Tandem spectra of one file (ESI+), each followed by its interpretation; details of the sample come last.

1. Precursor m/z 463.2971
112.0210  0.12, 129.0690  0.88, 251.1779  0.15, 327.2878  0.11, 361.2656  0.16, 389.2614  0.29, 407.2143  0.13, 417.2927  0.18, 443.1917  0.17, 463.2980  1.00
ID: Precursor loses CH2O2 to 417.2927. Fragments: 417.2927 C25H41N2OS+, 389.2614 C23H37N2OS+, 361.2656 C22H37N2S+, 327.2878 C20H39O3+, 129.0690 C10H9+, 112.0210 C5H6NS+. C26H43N2O3S+; most likely C26H42N2O3S as [M+H]+. No structure assigned. Confidence 0.79. It comes off at 10.5 min.

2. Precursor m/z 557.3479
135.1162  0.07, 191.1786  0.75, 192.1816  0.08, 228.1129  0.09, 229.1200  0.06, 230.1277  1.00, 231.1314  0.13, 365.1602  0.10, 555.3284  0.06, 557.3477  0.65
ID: Small ions: 135.1162 C10H15+. It comes off at 10.6 min.

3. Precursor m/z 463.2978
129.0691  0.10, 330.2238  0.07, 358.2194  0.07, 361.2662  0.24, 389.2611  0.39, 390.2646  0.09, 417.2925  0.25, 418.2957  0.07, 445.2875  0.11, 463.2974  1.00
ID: Precursor loses H2O to 445.2875, CH2O2 to 417.2925. Main product ions: 445.2875 C26H41N2O2S+, 417.2925 C25H41N2OS+, 389.2611 C23H37N2OS+, 361.2662 C22H37N2S+. C26H43N2O3S+; most likely C26H42N2O3S as [M+H]+. No structure assigned. Confidence 0.79. It comes off at 10.6 min.

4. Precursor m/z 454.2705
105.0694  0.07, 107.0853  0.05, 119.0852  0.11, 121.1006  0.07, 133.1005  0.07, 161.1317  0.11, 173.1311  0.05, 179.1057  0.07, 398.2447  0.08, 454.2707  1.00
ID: Candidate ion formulas, none certain: C24H41NO5P+ (score 0.59, explains 96%); C26H36N3O4+ (score 0.14, explains 96%). If right, neutral C24H40NO5P, [M+H]+. If C24H41NO5P+: fragment formulas: 398.2447 C21H37NO4P+, 179.1057 C11H15O2+, 161.1317 C12H17+, 133.1005 C10H13+, 121.1006 C9H13+, 119.0852 C9H11+. It comes off at 10.9 min.

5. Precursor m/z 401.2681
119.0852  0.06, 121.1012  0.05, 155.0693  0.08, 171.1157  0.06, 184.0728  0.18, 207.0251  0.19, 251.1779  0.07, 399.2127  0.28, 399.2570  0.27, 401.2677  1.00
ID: Small ions: 171.1157 C13H15+, 121.1012 C9H13+, 119.0852 C9H11+. It comes off at 10.3 min.

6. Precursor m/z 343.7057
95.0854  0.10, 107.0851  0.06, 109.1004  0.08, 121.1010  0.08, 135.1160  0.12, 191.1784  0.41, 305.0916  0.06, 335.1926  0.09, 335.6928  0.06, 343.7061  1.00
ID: Small ions: 135.1160 C10H15+, 121.1010 C9H13+, 95.0854 C7H11+. It comes off at 10.9 min.

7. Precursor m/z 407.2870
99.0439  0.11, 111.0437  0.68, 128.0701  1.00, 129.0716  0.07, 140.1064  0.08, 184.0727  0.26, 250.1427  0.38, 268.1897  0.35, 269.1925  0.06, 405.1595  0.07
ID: Main product ions: 250.1427 C14H20NO3+, 128.0701 C6H10NO2+, 111.0437 C6H7O2+. [M+H]+ of C23H38N2O4, probably Ypaoamide B, COC(=CC(=O)N1C(=O)C=CC1CC(C)C)CCNC(=O)CCCCC(C)(C)C. Confidence 0.74. It comes off at 10.8 min.
Chance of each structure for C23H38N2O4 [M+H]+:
0.74 Ypaoamide B, COC(=CC(=O)N1C(=O)C=CC1CC(C)C)CCNC(=O)CCCCC(C)(C)C
0.26 something else

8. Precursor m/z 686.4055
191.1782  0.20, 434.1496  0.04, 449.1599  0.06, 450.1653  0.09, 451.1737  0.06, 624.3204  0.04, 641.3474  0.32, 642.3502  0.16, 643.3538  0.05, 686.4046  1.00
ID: Precursor loses C2H7N to 641.3474. Candidate ion formulas, none certain: C42H56NO7+ (score 0.18, explains 78%). It comes off at 10.3 min.

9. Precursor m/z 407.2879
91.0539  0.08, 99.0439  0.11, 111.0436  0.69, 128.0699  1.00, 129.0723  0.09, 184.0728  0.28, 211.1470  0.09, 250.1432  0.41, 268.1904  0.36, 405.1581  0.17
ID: Fragment formulas: 128.0699 C6H10NO2+, 111.0436 C6H7O2+. [M+H]+ of C23H38N2O4, probably Ypaoamide B, COC(=CC(=O)N1C(=O)C=CC1CC(C)C)CCNC(=O)CCCCC(C)(C)C. Confidence 0.73. It comes off at 10.8 min.
Chance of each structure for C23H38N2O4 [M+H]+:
0.73 Ypaoamide B, COC(=CC(=O)N1C(=O)C=CC1CC(C)C)CCNC(=O)CCCCC(C)(C)C
0.27 something else

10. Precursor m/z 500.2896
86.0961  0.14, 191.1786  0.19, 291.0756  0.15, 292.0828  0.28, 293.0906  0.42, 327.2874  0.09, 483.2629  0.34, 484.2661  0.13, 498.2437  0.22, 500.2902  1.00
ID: Precursor loses NH3 to 483.2629. Small ions: 86.0961 C5H12N+. Candidate ion formulas, none certain: C26H43N3NaO3S+ (score 0.12, explains 76%). It comes off at 10.9 min.

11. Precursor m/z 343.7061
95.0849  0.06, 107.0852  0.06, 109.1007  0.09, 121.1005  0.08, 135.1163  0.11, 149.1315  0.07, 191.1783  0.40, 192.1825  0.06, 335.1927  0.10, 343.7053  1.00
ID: Small ions: 135.1163 C10H15+, 121.1005 C9H13+, 109.1007 C8H13+. It comes off at 11.0 min.

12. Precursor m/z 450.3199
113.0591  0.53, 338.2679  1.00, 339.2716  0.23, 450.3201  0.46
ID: Fragments: 338.2679 C20H36NO3+, 113.0591 C6H9O2+. Ion formula probably C26H44NO5+. Confidence 0.65. It comes off at 11.4 min.

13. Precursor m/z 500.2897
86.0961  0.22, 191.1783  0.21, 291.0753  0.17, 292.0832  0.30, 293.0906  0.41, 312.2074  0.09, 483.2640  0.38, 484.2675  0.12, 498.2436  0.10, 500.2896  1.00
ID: Precursor loses NH3 to 483.2640. Candidate ion formulas, none certain: C31H38N3O3+ (score 0.73, explains 74%). If C31H38N3O3+: fragment formulas: 483.2640 C31H35N2O3+, 293.0906 C17H13N2O3+. It comes off at 11.0 min.

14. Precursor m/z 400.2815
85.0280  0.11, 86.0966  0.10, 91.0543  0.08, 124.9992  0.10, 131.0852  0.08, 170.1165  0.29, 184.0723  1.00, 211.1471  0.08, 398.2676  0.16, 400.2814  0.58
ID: Small ions: 91.0543 C7H7+, 86.0966 C5H12N+, 85.0280 C4H5O2+. It comes off at 11.4 min.

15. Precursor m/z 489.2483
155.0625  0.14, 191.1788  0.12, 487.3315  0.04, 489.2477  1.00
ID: [M+Na]+ of C25H39ClN2O4; best candidate, uncertain: Smenamide D, COC1=CC(=O)N(C(=O)C(C)=CC(C)CCC(=CCl)CCCN(C)C(C)=O)C1CC(C)C. Another ion of the same compound would help confirm this. Confidence 0.52. It comes off at 10.6 min.

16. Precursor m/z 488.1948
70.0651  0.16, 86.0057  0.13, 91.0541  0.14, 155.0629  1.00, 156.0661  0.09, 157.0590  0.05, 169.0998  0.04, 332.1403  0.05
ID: Small ions: 91.0541 C7H7+, 70.0651 C4H8N+. It comes off at 10.3 min.

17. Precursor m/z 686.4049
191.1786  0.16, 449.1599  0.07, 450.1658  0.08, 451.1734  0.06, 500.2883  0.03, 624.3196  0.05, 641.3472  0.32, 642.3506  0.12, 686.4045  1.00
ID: Precursor loses C2H7N to 641.3472. Candidate ion formulas, none certain: C42H56NO7+ (score 0.22, explains 91%). It comes off at 10.3 min.

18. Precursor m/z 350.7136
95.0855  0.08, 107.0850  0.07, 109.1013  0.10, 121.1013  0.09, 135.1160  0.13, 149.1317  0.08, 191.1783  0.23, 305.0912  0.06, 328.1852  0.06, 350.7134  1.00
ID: Small ions: 135.1160 C10H15+, 121.1013 C9H13+, 109.1013 C8H13+. It comes off at 10.2 min.

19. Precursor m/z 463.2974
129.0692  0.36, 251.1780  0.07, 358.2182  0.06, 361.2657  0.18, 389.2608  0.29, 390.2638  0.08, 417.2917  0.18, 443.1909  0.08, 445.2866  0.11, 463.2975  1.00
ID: Precursor loses H2O to 445.2866, CH2O2 to 417.2917. Fragment formulas: 417.2917 C25H41N2OS+, 389.2608 C23H37N2OS+, 129.0692 C10H9+. C26H43N2O3S+; most likely C26H42N2O3S as [M+H]+. No structure assigned. Confidence 0.80. It comes off at 10.5 min.

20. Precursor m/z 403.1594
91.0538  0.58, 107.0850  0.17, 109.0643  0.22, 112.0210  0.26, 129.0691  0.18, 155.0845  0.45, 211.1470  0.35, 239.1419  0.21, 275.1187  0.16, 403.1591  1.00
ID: [M+H]+ of C22H27ClN2OS; best candidate, uncertain: Isoconulothiazole B, CC(=CC(C)CCC(=CCl)Cc1ccccc1)C(=O)NC(C)c1nccs1. Confidence 0.60. It comes off at 11.0 min.
Chance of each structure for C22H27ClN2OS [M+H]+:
0.60 Isoconulothiazole B, CC(=CC(C)CCC(=CCl)Cc1ccccc1)C(=O)NC(C)c1nccs1
0.40 something else

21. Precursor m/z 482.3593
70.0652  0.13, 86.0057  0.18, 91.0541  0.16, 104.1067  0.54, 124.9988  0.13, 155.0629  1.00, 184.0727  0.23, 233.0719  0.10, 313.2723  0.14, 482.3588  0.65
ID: Main product ions: 313.2723 C19H37O3+, 184.0727 C5H15NO4P+, 104.1067 C5H14NO+, 91.0541 C7H7+. Composition C24H53NO6P+; not identified further. Likely class: Glycerophospholipids. Confidence 0.96. It comes off at 10.2 min.

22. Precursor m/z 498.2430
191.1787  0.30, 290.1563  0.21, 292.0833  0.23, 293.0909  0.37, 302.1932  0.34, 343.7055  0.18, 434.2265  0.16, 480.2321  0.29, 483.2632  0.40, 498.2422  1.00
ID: Precursor loses H2O to 480.2321, CH2O2 + H2O to 434.2265. It comes off at 10.7 min.

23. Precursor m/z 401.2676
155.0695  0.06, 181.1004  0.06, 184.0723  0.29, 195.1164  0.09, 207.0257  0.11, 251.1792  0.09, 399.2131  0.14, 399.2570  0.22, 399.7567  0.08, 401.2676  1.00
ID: Not annotated. It comes off at 10.2 min.

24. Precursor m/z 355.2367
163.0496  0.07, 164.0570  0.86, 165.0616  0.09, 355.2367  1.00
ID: Candidate ion formulas, none certain: C22H31N2O2+ (score 0.60, explains 83%). If right, neutral C22H30N2O2, [M+H]+. It comes off at 11.1 min.

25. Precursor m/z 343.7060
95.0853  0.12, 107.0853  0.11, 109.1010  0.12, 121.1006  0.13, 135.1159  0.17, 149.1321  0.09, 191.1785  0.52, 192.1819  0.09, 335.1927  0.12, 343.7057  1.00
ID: Small ions: 135.1159 C10H15+, 121.1006 C9H13+, 95.0853 C7H11+. It comes off at 10.4 min.

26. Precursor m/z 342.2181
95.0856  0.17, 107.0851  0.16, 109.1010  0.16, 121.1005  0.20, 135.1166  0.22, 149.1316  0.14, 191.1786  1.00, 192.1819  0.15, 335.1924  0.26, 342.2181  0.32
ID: Small ions: 135.1166 C10H15+, 121.1005 C9H13+, 95.0856 C7H11+. Candidate ion formulas, none certain: C20H28N3O2+ (score 0.40, explains 68%). It comes off at 10.2 min.

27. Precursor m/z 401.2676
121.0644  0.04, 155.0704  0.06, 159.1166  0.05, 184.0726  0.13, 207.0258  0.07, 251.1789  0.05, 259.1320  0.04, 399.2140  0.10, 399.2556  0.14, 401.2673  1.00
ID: Small ions: 159.1166 C12H15+, 155.0704 C8H11O3+. It comes off at 10.3 min.

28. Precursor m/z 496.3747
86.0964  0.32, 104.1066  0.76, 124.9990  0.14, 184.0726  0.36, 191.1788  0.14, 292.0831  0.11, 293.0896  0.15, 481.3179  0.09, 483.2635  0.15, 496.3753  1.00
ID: Fragment formulas: 184.0726 C5H15NO4P+, 104.1066 C5H14NO+. Tentatively the lipid LPC O-17:0 (C25H54NO6P, [M+H]+). Confidence 0.61. It comes off at 11.0 min.

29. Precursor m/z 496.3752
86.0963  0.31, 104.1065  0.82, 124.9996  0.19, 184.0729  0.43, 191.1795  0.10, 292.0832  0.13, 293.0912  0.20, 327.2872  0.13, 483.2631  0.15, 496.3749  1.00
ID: Fragments: 184.0729 C5H15NO4P+, 104.1065 C5H14NO+, 86.0963 C5H12N+. Tentatively the lipid LPC O-17:0 (C25H54NO6P, [M+H]+). Confidence 0.61. It comes off at 11.1 min.

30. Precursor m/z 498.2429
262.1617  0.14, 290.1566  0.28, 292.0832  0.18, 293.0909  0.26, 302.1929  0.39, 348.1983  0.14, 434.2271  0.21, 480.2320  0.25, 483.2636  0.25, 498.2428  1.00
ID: Precursor loses H2O to 480.2320, CH2O2 + H2O to 434.2271. It comes off at 10.8 min.

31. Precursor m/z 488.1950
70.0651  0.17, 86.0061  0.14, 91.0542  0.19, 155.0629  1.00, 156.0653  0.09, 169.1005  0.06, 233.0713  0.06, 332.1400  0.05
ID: Small ions: 169.1005 C13H13+, 91.0542 C7H7+, 70.0651 C4H8N+. It comes off at 10.4 min.

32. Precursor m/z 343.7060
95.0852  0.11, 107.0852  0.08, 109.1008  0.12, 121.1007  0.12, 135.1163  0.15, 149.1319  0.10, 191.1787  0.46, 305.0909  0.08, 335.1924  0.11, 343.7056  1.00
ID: Small ions: 135.1163 C10H15+, 121.1007 C9H13+, 109.1008 C8H13+. It comes off at 10.3 min.

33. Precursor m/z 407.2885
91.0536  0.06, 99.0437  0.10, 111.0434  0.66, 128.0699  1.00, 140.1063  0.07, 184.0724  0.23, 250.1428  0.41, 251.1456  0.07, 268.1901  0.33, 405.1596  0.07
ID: Assigned ions: 250.1428 C14H20NO3+, 128.0699 C6H10NO2+, 111.0434 C6H7O2+. [M+H]+ of C23H38N2O4, probably Ypaoamide B, COC(=CC(=O)N1C(=O)C=CC1CC(C)C)CCNC(=O)CCCCC(C)(C)C. Likely class: Carboxylic acids and derivatives. Confidence 0.74. It comes off at 10.8 min.
Chance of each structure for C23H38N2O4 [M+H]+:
0.74 Ypaoamide B, COC(=CC(=O)N1C(=O)C=CC1CC(C)C)CCNC(=O)CCCCC(C)(C)C
0.26 something else

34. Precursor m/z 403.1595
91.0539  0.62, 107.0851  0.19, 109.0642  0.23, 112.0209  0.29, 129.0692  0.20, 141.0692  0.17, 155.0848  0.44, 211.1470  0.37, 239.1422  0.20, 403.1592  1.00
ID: Assigned ions: 155.0848 C12H11+, 91.0539 C7H7+. [M+H]+ of C22H27ClN2OS; best candidate, uncertain: Isoconulothiazole B, CC(=CC(C)CCC(=CCl)Cc1ccccc1)C(=O)NC(C)c1nccs1. Confidence 0.60. It comes off at 10.9 min.
Chance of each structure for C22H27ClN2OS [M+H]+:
0.60 Isoconulothiazole B, CC(=CC(C)CCC(=CCl)Cc1ccccc1)C(=O)NC(C)c1nccs1
0.40 something else

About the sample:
Sample origin: Smenospongia (sponge)
Material: frozen sponge tissue
Extract: dichloromethane-methanol (1:1)
Setting: Florida Keys
Method: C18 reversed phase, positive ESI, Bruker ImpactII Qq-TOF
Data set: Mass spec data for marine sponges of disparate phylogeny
